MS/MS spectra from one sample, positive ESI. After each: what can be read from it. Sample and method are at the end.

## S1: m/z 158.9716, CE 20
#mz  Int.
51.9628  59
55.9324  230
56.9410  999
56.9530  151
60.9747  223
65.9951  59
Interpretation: Likely inorganic or metal-containing ion. (p = 0.80). Retention 25.3 min.

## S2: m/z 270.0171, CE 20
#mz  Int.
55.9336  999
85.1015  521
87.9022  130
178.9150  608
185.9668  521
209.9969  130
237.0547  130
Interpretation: Likely inorganic or metal-containing ion. (p = 0.65). Retention 25.3 min.

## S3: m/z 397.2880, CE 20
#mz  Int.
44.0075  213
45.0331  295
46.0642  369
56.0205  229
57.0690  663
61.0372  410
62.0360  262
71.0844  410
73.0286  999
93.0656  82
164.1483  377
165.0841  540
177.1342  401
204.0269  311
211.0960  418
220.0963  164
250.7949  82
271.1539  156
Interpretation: Low-mass fragments fit 73.0286 C3H5O2+, 71.0844 C5H11+, 57.0690 C4H9+. Retention 25.3 min.

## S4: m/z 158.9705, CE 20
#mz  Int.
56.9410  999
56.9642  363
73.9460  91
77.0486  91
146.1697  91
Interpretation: Likely inorganic or metal-containing ion. (p = 0.65). Retention 25.3 min.

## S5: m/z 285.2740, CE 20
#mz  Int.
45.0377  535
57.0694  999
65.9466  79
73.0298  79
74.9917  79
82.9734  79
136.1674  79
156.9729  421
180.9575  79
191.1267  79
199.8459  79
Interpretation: Low-mass fragments fit 73.0298 C3H5O2+, 57.0694 C4H9+. Retention 25.3 min.

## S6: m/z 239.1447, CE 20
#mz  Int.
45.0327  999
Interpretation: Likely pentaethylene glycol, OCCOCCOCCOCCOCCO (C10H22O6, [M+H]+). Class: Organooxygen compounds. A better scan would help confirm this. (p = 0.75). Retention 25.3 min.
Structure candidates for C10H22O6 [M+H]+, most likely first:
pentaethylene glycol, OCCOCCOCCOCCOCCO (0.75)
something else (0.25)

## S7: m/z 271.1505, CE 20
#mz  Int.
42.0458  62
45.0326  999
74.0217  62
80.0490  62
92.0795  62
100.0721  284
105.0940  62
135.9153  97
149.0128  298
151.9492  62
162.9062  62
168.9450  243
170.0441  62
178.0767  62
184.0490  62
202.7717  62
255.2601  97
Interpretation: Low-mass fragments fit 45.0326 C2H5O+. Retention 25.4 min.

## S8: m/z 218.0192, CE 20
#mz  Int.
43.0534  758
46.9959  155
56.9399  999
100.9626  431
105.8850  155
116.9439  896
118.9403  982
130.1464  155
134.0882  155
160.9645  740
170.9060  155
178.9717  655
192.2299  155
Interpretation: Likely inorganic or metal-containing ion. (p = 0.65). Retention 25.4 min.

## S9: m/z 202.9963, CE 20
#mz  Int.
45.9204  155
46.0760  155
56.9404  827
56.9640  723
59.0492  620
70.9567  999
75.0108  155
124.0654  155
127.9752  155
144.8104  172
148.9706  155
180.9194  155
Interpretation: Likely inorganic or metal-containing ion. (p = 0.80). Retention 25.4 min.

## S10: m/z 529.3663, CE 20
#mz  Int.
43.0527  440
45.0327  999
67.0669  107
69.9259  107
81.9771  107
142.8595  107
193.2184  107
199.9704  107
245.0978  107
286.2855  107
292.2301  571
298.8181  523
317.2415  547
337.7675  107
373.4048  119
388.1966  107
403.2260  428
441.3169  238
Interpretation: Low-mass fragments fit 45.0327 C2H5O+, 43.0527 C3H7+. Retention 25.4 min.

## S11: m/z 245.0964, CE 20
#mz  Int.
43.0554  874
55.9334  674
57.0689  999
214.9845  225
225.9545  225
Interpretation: Low-mass fragments fit 57.0689 C4H9+, 43.0554 C3H7+. Retention 25.4 min.

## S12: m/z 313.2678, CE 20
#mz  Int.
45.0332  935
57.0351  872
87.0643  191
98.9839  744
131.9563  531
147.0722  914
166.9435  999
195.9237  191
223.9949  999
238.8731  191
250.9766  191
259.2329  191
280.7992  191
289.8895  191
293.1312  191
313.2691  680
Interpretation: Ion formula probably C19H37O3+. A better scan would help confirm this. Some main peaks are unassigned, so the spectrum may be mixed. Retention 25.4 min.

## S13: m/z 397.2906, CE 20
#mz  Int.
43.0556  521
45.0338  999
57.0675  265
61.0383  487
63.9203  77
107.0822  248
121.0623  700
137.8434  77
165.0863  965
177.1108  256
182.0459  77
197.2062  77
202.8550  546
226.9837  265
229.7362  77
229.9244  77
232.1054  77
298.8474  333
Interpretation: Ion formula probably C23H41O5+. This ion alone may not settle the call. Some main peaks are unassigned, so the spectrum may be mixed. Retention 25.4 min.

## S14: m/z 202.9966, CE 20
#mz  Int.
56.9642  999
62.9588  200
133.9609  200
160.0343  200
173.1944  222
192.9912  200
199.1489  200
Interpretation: Likely inorganic or metal-containing ion. A better scan would help confirm this. (p = 0.78). Retention 25.4 min.

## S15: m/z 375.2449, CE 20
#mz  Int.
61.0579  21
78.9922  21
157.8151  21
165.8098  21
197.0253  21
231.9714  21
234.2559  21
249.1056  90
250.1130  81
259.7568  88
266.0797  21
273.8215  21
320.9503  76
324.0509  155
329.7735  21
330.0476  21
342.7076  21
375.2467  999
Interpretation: Ion formula probably C21H36NaO4+. This ion alone may not settle the call. Retention 25.4 min.

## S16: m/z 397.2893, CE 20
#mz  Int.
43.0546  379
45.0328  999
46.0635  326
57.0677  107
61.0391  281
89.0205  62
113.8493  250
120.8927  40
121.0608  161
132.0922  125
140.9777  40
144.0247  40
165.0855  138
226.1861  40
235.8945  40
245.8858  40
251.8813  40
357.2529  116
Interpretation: Low-mass fragments fit 46.0635 C2H8N+, 45.0328 C2H5O+, 43.0546 C3H7+. Retention 25.4 min.

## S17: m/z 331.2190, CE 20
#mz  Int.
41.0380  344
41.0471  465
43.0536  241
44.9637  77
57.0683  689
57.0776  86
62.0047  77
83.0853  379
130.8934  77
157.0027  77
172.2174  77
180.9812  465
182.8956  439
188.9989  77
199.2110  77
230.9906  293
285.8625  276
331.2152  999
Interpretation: Low-mass fragments fit 83.0853 C6H11+, 57.0683 C4H9+, 41.0380 C3H5+. Retention 25.4 min.

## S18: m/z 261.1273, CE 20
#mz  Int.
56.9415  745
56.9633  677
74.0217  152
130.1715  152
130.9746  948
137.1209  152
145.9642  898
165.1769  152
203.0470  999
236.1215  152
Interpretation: The ion is C10H22NaO6+. This ion alone may not settle the call. Some main peaks are unassigned, so the spectrum may be mixed. Retention 25.4 min.

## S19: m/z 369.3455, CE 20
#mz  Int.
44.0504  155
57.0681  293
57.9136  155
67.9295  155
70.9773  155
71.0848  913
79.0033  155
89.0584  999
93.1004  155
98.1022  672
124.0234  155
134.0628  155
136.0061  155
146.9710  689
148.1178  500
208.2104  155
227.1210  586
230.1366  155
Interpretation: Low-mass fragments fit 89.0584 C4H9O2+, 71.0848 C5H11+, 57.0681 C4H9+. Possible markers: 89.0584 (polyethylene glycol unit). Retention 25.4 min.

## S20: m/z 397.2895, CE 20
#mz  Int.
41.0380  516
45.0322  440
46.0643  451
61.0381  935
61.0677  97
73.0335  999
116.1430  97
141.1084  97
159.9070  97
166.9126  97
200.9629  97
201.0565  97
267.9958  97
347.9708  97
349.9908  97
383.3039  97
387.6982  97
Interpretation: Low-mass fragments fit 46.0643 C2H8N+, 45.0322 C2H5O+, 41.0380 C3H5+. Retention 25.4 min.

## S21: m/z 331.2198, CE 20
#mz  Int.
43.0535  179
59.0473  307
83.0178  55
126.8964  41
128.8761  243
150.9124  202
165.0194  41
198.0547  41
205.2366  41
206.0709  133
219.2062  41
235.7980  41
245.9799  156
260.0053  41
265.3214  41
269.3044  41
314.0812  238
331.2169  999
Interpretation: Low-mass fragments fit 59.0473 C3H7O+, 43.0535 C3H7+. Retention 25.4 min.

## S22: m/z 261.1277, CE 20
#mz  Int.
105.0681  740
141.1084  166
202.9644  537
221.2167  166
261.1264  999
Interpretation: The ion is C10H22NaO6+. This ion alone may not settle the call. Retention 25.4 min.

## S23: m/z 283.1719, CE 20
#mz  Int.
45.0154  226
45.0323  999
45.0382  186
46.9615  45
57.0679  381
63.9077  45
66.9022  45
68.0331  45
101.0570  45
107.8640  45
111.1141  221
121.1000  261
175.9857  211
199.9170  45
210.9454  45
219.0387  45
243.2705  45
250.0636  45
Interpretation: Ion C12H27O7+, likely [M+H]+ of C12H26O7; structure open. A better scan would help confirm this. (p = 0.79). Retention 25.4 min.
Structure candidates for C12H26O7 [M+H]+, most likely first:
Hexaethylene glycol, OCCOCCOCCOCCOCCOCCO (0.18)
OCCOCC(CCO)(COCCO)COCCO (0.08)
something else (0.74)

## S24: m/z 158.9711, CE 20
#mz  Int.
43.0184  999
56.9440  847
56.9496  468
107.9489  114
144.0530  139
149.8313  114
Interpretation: Likely inorganic or metal-containing ion. (p = 0.65). Retention 25.4 min.

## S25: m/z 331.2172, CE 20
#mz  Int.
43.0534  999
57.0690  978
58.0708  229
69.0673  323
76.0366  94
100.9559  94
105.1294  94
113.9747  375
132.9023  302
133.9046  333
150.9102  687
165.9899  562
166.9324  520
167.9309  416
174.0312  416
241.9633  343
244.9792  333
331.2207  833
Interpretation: Low-mass fragments fit 57.0690 C4H9+, 43.0534 C3H7+. Retention 25.4 min.

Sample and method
Sample origin: Homo sapiens
Instrument: Bruker TIMS tof MS
Run details: extract: untreated raw urine; material: urine; chromatography: Reversed phase; Bruker Intensity Solo 1.8 C18-2 (2.1 × 100 mm 1.8 μm 90 Å); sample source: Urine; factor: Metabolite peak Area
Study: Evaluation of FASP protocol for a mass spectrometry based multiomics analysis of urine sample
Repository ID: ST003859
